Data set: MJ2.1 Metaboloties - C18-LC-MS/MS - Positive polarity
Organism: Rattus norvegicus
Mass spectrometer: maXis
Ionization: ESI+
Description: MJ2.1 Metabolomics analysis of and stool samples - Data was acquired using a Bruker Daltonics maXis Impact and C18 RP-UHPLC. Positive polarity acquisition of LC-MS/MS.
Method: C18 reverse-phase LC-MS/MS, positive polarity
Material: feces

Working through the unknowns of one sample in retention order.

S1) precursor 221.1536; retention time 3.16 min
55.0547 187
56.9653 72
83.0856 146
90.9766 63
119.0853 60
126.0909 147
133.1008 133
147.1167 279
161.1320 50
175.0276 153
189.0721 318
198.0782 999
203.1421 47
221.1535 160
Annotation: Ion formula C14H21O2+; adduct and structure open. Much of the strong signal is not assigned to this ion.

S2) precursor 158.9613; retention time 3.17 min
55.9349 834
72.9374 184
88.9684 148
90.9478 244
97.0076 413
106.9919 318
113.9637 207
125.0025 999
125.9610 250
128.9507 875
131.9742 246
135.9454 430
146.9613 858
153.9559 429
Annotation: Reads as inorganic or metal-containing ion.

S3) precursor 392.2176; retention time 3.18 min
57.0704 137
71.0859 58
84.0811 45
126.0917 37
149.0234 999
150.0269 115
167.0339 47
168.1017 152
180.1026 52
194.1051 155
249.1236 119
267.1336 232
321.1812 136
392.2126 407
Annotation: Tentative composition C20H30N3O5+. The call may need more than this one scan.
Peak formulas, by exact mass: 57.0704 C4H9+ | 71.0859 C5H11+ | 84.0811 C5H10N+ | 149.0234 C8H5O3+ | 167.0339 C8H7O4+ | 168.1017 C9H14NO2+ | 180.1026 C10H14NO2+ | 194.1051 C10H14N2O2+• | 249.1236 C13H17N2O3+ | 267.1336 C13H19N2O4+ | 321.1812 C17H25N2O4+ loss of C3H5NO
Candidates for C20H29N3O5 [M+H]+, with the chance of each: Pro-Ile-Tyr, CCC(C)C(NC(=O)C1CCCN1)C(=O)NC(Cc1ccc(O)cc1)C(=O)O: 13% | Pro-Leu-Tyr, CC(C)CC(NC(=O)C1CCCN1)C(=O)NC(Cc1ccc(O)cc1)C(=O)O: 3% | none of these: 84%

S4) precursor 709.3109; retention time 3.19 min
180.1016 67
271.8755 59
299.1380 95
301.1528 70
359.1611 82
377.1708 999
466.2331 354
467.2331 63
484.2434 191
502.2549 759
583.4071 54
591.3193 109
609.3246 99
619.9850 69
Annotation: Formula candidates: C41H45N2O9+, score 0.10.

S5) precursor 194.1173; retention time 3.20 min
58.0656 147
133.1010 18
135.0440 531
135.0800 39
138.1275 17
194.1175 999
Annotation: [M]+ of C11H16NO2; best candidate, uncertain: (4-carboxyphenyl)methyl-trimethylazanium, C[N+](C)(C)Cc1ccc(C(=O)O)cc1.
Peak formulas, by exact mass: 58.0656 C3H8N+ | 135.0440 C8H7O2+ loss of C3H9N | 135.0800 C9H11O+ loss of C2H5NO | 194.1175 precursor
Candidates for C11H16NO2 [M]+, with the chance of each: (4-carboxyphenyl)methyl-trimethylazanium, C[N+](C)(C)Cc1ccc(C(=O)O)cc1: 56% | (3-carboxyphenyl)methyl-trimethylazanium, C[N+](C)(C)Cc1cccc(C(=O)O)c1: 6% | none of these: 38%

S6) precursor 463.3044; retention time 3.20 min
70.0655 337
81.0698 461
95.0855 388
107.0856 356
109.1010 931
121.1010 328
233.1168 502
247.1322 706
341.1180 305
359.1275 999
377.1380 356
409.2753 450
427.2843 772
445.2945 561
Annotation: Losses from the precursor: H2O to 445.2945, 2 H2O to 427.2843. Small ions: 121.1010 C9H13+, 109.1010 C8H13+, 107.0856 C8H11+, 95.0855 C7H11+, 81.0698 C6H9+, 70.0655 C4H8N+.

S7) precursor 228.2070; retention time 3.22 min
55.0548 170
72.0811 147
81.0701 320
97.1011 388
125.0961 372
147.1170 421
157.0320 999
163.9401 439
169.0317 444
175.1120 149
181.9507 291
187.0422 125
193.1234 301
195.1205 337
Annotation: Tentative composition C12H26N3O+. The call may need more than this one scan. Much of the strong signal is not assigned to this ion.

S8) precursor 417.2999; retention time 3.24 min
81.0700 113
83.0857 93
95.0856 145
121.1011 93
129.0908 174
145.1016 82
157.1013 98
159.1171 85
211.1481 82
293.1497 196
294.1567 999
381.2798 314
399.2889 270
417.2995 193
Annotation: Ion formula C26H41O4+; adduct and structure open.
